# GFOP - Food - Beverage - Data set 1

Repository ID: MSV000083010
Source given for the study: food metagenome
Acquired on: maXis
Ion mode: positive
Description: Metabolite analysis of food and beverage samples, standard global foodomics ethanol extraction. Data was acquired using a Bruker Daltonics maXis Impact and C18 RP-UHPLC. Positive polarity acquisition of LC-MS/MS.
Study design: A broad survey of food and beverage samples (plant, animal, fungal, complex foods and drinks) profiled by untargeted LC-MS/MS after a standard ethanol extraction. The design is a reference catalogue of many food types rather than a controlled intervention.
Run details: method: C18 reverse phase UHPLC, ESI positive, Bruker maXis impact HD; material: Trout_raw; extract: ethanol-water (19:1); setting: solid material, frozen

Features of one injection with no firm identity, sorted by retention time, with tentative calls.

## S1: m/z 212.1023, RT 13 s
above 40% of base peak: [96.0685 109.0760 [C6H9N2+ loss of C3H5NO3] 153.0657 [C7H9N2O2+ (piece *C(Cc1cncn1C)C(=O)O)]]
10-40%: [95.0605 [C5H7N2+ (piece *Cc1cncn1C)] 126.1021 [C6H12N3+ loss of C3H2O3] 166.0968 [C8H12N3O+ loss of CH2O2] 212.1023 [C9H14N3O3+ (precursor)]]
below 10%: [124.0865 [C6H10N3+ loss of C3H4O3] 135.0548 [C7H7N2O+ loss of C2H7NO2] 170.0928 [C7H12N3O2+ loss of C2H2O]]
Identity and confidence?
[M+H]+ of C9H13N3O3, probably N-Acetyl-3-methylhistidine, CC(=O)NC(Cc1cncn1C)C(=O)O. Likely class: Carboxylic acids and derivatives. (p = 0.78).
Candidates for C9H13N3O3 [M+H]+, with the chance of each: N-Acetyl-3-methylhistidine, CC(=O)NC(Cc1cncn1C)C(=O)O, p=78%; N-Acetyl-1-methyl-histidine, CC(=O)NC(Cc1cn(C)cn1)C(=O)O, p=3%; other, p=19%

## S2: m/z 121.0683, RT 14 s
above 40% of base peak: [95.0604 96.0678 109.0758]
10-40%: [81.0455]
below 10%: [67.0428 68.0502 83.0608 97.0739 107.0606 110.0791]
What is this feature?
No formula scored well. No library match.

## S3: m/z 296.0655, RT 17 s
above 40% of base peak: [104.1070 [C5H14NO+ choline]]
10-40%: [86.0970 [C5H12N+] 109.0762 126.1025 132.0767 148.0041 148.0614 170.0923 230.1385 236.9916 [C5H11KO6P+ (piece *CCOP(=O)([O-])OCC(O)CO)]]
Identity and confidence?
[M+K]+ of C8H20NO6P, probably Glycero-3-phosphocholine, C[N+](C)(C)CCOP(=O)([O-])OCC(O)CO. Likely class: Glycerophospholipids. A better scan would help confirm this. (p = 0.89).
Candidates for C8H20NO6P [M+K]+, with the chance of each: Glycero-3-phosphocholine, C[N+](C)(C)CCOP(=O)([O-])OCC(O)CO, p=89%; other, p=11%

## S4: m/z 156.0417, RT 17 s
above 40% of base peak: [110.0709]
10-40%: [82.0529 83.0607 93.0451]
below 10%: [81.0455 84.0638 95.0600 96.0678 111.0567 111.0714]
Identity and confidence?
Fragments with one fitting formula: 81.0455 C4H5N2+. No formula scored well. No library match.

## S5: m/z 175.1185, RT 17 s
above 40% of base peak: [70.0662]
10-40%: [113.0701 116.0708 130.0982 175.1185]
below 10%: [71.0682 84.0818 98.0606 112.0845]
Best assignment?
[M+H]+ of C6H14N4O2, probably Arginine, NC(N)=NCCCC(N)C(=O)O.

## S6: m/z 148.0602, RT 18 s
above 40% of base peak: [84.0444 [C4H6NO+ loss of CH2O2 + H2O]]
10-40%: [84.0811 102.0558]
below 10%: [61.0125 74.0247 85.0281 [C4H5O2+ loss of CH5NO2] 85.0496 85.0867 104.0529 133.0307]
Best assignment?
[M+H]+ of C5H9NO4, probably glutamic acid, NC(CCC(=O)O)C(=O)O. Likely class: Carboxylic acids and derivatives. A better scan would help confirm this. (p = 0.87).
Candidates for C5H9NO4 [M+H]+, with the chance of each: glutamic acid, NC(CCC(=O)O)C(=O)O, p=87%; other, p=13%

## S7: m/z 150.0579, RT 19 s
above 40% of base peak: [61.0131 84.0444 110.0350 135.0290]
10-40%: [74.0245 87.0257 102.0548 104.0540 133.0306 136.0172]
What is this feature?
The ion is C5H12NO2S+. Much of the strong signal is not assigned to this ion.

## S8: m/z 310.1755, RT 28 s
above 40% of base peak: [213.1227 [C10H17N2O3+ loss of C5H7NO]]
10-40%: [70.0670 116.0686 136.0766]
below 10%: [98.0604 [C5H8NO+] 123.0451 126.0529 152.0574 182.0802 [C9H12NO3+ loss of C6H12N2O] 214.1257]
Best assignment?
Best ion formula, uncertain: C15H24N3O4+. A better scan would help confirm this. (p = 0.88).
Candidates for C15H23N3O4 [M+H]+, with the chance of each: Pro-Pro-Pro, O=C(O)C1CCCN1C(=O)C1CCCN1C(=O)C1CCCN1, p=13%; other, p=87%

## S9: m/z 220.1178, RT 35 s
above 40% of base peak: [124.0751 [C7H10NO+ loss of C2H8O4] 130.0648 [C9H8N+ loss of H10O5] 132.0442 [C8H6NO+ loss of CH12O4] 158.0595]
10-40%: [90.0559 95.0483 [C6H7O+ loss of C3H11NO4] 98.0238 [C4H4NO2+ loss of C5H14O3] 142.0873 157.0748 175.0859]
What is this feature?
[M+H]+ of C9H17NO5, probably pantothenic acid, CC(C)(CO)C(O)C(=O)NCCC(=O)O. A better scan would help confirm this. (p = 0.75).
Candidates for C9H17NO5 [M+H]+, with the chance of each: pantothenic acid, CC(C)(CO)C(O)C(=O)NCCC(=O)O, p=75%; 3-[(2,4-dihydroxy-4-methylpentanoyl)amino]propanoic acid, CC(C)(O)CC(O)C(=O)NCCC(=O)O, p=3%; other, p=22%

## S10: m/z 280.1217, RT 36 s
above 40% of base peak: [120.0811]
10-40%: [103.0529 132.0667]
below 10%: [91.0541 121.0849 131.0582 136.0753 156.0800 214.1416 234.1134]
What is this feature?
Fragments with one fitting formula: 156.0800 C11H10N+, 120.0811 C8H10N+. Commonly read as 120.0811 (phenylalanine immonium), though other structures fit. No formula scored well. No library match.

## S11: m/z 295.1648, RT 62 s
above 40% of base peak: [164.0932 [C9H12N2O+•]]
10-40%: [120.0805 [C8H10N+ loss of C7H13NO4] 136.0627 [C7H8N2O+•]]
below 10%: [165.0970 166.0863 [C9H12NO2+ loss of C6H11NO2] 231.1124 [C13H15N2O2+ loss of C2H8O2]]
What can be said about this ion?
Tentatively H-Leu-Tyr-OH, CC(C)CC(N)C(=O)NC(Cc1ccc(O)cc1)C(=O)O or a related isomer (C15H22N2O4, [M+H]+). Likely class: Carboxylic acids and derivatives. A better scan would help confirm this. (p = 0.51).
Candidates for C15H22N2O4 [M+H]+, with the chance of each: H-Leu-Tyr-OH, CC(C)CC(N)C(=O)NC(Cc1ccc(O)cc1)C(=O)O, p=51%; Ile-Tyr, CCC(C)C(N)C(=O)NC(Cc1ccc(O)cc1)C(=O)O, p=7%; other, p=42%

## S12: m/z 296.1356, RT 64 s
above 40% of base peak: [136.0618 [C5H6N5+ loss of C7H12O4] 164.0926 [C7H10N5+ loss of C5H8O4]]
10-40%: [120.0776]
below 10%: [86.0973 165.0968 166.0870 [C9H12NO2+ loss of C3H6N4O2]]
Best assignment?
Tentatively N6,N6-Dimethyladenosine, CN(C)c1ncnc2c1ncn2C1OC(CO)C(O)C1O or a related isomer (C12H17N5O4, [M+H]+). Likely class: Purine nucleosides. (p = 0.65).
Candidates for C12H17N5O4 [M+H]+, with the chance of each: n6-ethyladenosine, CCNc1ncnc2c1ncn2C1OC(CO)C(O)C1O, p=30%; N6,N6-Dimethyladenosine, CN(C)c1ncnc2c1ncn2C1OC(CO)C(O)C1O, p=7%; other, p=63%

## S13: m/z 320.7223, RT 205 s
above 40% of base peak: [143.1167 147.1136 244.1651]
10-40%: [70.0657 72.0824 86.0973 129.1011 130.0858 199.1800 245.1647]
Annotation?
Fragments with one fitting formula: 70.0657 C4H8N+. No formula scored well. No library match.

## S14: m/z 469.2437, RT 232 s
above 40% of base peak: [120.0804 [C8H10N+]]
10-40%: [121.0851 267.1484 [C17H19N2O+] 295.1469 [C23H19+ loss of C2H14N4O5]]
below 10%: [86.0954 [C5H12N+] 110.0688 129.1047 175.1088 268.1469 467.2264]
Identity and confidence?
Best ion formula, uncertain: C25H33N4O5+. (p = 0.71)

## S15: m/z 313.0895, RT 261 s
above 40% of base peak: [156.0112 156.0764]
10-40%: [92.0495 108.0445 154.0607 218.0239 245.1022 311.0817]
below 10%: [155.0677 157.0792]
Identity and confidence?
Fragments with one fitting formula: 108.0445 C6H6NO+, 92.0495 C6H6N+. No formula scored well. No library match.

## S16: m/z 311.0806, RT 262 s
above 40% of base peak: [156.0763 [C6H10N3O2+ (piece *Nc1cc(OC)nc(OC)n1)]]
10-40%: [92.0498 [C6H6N+ (piece *c1ccc(N)cc1)] 108.0442 [C6H6NO+] 154.0611 [C6H8N3O2+ (piece *Nc1cc(OC)nc(OC)n1)] 156.0112 [C6H6NO2S+ (piece *S(=O)(=O)c1ccc(N)cc1)] 245.1030 [C12H13N4O2+ loss of H2O2S] 311.0804 [C12H15N4O4S+ (precursor)]]
below 10%: [155.0686 173.0576 218.0225 [C6H8N3O4S+ (piece *S(=O)(=O)Nc1cc(OC)nc(OC)n1)]]
Which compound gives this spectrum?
[M+H]+ of C12H14N4O4S, probably Sulfadimethoxine, COc1cc(NS(=O)(=O)c2ccc(N)cc2)nc(OC)n1. Likely class: Benzene and substituted derivatives. (p = 0.79).
Candidates for C12H14N4O4S [M+H]+, with the chance of each: Sulfadimethoxine, COc1cc(NS(=O)(=O)c2ccc(N)cc2)nc(OC)n1, p=79%; sulphamoprine, COc1cc(OC)nc(NS(=O)(=O)c2ccc(N)cc2)n1, p=9%; Sulfadoxine, COc1ncnc(NS(=O)(=O)c2ccc(N)cc2)c1OC, p=5%; other, p=7%

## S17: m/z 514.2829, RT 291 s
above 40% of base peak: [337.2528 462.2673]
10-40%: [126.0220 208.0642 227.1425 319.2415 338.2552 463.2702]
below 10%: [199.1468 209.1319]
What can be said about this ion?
The ion is C26H44NO7S+.

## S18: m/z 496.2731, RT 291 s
above 40% of base peak: [126.0223 [C2H8NO3S+] 337.2509 [C24H33O+ loss of C2H9NO5S] 462.2682]
10-40%: [199.1456 208.0629 [C7H14NO4S+] 209.1318 [C16H17+] 213.1643 [C16H21+] 227.1442 319.2419 [C24H31+ loss of C2H11NO6S] 463.2702]
Identity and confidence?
Best ion formula, uncertain: C26H42NO6S+. (p = 0.77)

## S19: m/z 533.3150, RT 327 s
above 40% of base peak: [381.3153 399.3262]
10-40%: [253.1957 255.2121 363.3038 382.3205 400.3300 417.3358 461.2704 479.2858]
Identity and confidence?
Tentatively CC(CCCC(CO)CO)C1CCC2C3C(O)CC4CC(OS(=O)(=O)O)CCC4(C)C3CC(O)C12C or a related isomer (C27H48O8S, [M+H]+).

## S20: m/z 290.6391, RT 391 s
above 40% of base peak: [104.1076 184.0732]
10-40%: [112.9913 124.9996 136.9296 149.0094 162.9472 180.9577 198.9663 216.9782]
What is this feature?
No formula scored well. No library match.

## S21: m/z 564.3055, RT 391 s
above 40% of base peak: [505.2323 [C25H39NaO7P+ loss of C3H9N]]
10-40%: [104.1069 [C5H14NO+] 146.9818 [C2H5NaO4P+] 506.2357 564.3055]
below 10%: [184.0719 [C10H11NNaO+] 341.1789 359.2581 [C23H35O3+] 477.1691 507.2399]
Best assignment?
Probably LPC 20:5, C28H48NO7P, as [M+Na]+. (p = 0.73)

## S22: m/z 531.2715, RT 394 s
above 40% of base peak: [98.9847 [H4O4P+] 155.0108 [C3H8O5P+] 359.2571 [C23H35O3+ loss of C3H9O6P]]
10-40%: [119.0858 [C9H11+] 131.0840 145.1002 [C11H13+] 159.1170 [C12H15+] 173.0196 173.1318 [C13H17+] 360.2610]
Which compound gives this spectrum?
Tentatively the lipid LPG 20:5 (C26H43O9P, [M+H]+). (p = 0.58)

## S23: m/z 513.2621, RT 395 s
above 40% of base peak: [457.2348 [C23H38O7P+ loss of C3H4O]]
10-40%: [104.1065 146.9795 155.0089 184.0731 [C9H12O4+•] 311.2627 458.2386]
below 10%: [98.9838 [H4O4P+] 147.1198 187.1476 [C14H19+]]
Annotation?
Tentatively the lipid LPG 20:5 (C26H43O9P, [M+H-H2O]+). This ion alone may not settle the call. (p = 0.51)

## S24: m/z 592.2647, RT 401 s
above 40% of base peak: [505.2326]
10-40%: [207.9961 385.2743 [C25H37O3+] 425.2669 487.2195 503.1869 506.2401 521.1929 592.2636 [C28H44NNaO9P+ (precursor)]]
below 10%: [195.0010]
Which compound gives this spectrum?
Tentatively the lipid LPS 22:6 (C28H44NO9P, [M+Na]+). (p = 0.69)

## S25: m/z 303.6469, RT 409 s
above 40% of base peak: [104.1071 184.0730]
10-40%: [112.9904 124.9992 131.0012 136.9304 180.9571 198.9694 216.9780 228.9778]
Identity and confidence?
No formula scored well. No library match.

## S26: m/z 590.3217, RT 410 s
above 40% of base peak: [531.2482 [C27H41NaO7P+ loss of C3H9N]]
10-40%: [104.1068 [C5H14NO+] 146.9810 [C2H5NaO4P+] 532.2512 590.3201]
below 10%: [86.0971 [C5H12N+] 184.0735 367.1947 385.2743 [C25H37O3+] 533.2534]
Best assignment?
Tentatively the lipid LPC 22:6 (C30H50NO7P, [M+Na]+). (p = 0.62)

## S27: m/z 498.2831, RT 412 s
above 40% of base peak: [184.0733 [C5H15NO4P+] 313.2737 [C19H37O3+ loss of C3H8NO6P]]
10-40%: [155.0106 [C3H8O5P+] 173.0197 [C3H10O6P+] 314.2774 326.2690 [C19H36NO3+ loss of C3H9O6P]]
below 10%: [88.0399 [C3H6NO2+] 98.9850 [H4O4P+] 185.0749 315.2808]
What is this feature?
Tentatively the lipid LPS 16:0 (C22H44NO9P, [M+H]+). (p = 0.69)

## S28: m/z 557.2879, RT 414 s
above 40% of base peak: [155.0102 [C3H8O5P+] 385.2735 [C25H37O3+ loss of C3H9O6P]]
10-40%: [98.9844 [H4O4P+] 105.0706 [C8H9+] 131.0838 145.1002 [C11H13+] 159.1165 [C12H15+] 173.0211 [C3H10O6P+] 247.0573 [C6H16O8P+] 386.2781]
Identity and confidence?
Tentatively the lipid LPG 22:6 (C28H45O9P, [M+H]+). (p = 0.68)

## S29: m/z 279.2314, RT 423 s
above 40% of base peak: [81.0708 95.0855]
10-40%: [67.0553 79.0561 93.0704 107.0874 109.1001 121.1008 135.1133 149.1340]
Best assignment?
The ion is C18H31O2+. A better scan would help confirm this.

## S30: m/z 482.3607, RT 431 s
above 40% of base peak: [104.1069 [C5H14NO+] 184.0732 [C5H15NO4P+] 482.3594 [C24H53NO6P+ (precursor)]]
10-40%: [124.9998 [C2H6O4P+] 339.2906 [C21H39O3+ loss of C3H14NO3P] 480.3450]
below 10%: [86.0971 [C5H12N+] 105.1102 185.0749 340.2875]
Annotation?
Probably LPC O-16:0, C24H52NO6P, as [M+H]+. (p = 0.75)

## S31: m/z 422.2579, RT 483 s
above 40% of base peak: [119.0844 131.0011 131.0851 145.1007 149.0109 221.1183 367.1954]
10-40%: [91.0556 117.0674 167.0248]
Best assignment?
Fragments with one fitting formula: 145.1007 C11H13+, 131.0851 C10H11+, 119.0844 C9H11+. No formula scored well. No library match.

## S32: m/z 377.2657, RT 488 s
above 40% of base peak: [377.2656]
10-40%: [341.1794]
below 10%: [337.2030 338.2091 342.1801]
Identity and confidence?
Best ion formula, uncertain: C21H38NaO4+.

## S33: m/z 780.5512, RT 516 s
above 40% of base peak: [184.0728]
10-40%: [146.9814 [C2H5NaO4P+] 597.4828 721.4781 [C39H71NaO8P+ loss of C3H9N] 780.5527 [C42H80NNaO8P+ (precursor)]]
below 10%: [185.0747 575.5046 [C37H67O4+] 576.5042 598.4886 722.4813]
Identity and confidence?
Best ion formula, uncertain: C42H80NNaO8P+. Likely class: Glycerophospholipids. (p = 0.62)

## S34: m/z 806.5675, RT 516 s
above 40% of base peak: [146.9818 [C2H5NaO4P+] 184.0739 623.5012 747.4935 [C41H73NaO8P+ loss of C3H9N] 806.5674 [C44H82NNaO8P+ (precursor)]]
10-40%: [164.9931 601.5146 602.5167 624.5034 748.4951]
Best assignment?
Best ion formula, uncertain: C44H82NNaO8P+. Likely class: Glycerophospholipids. (p = 0.74)
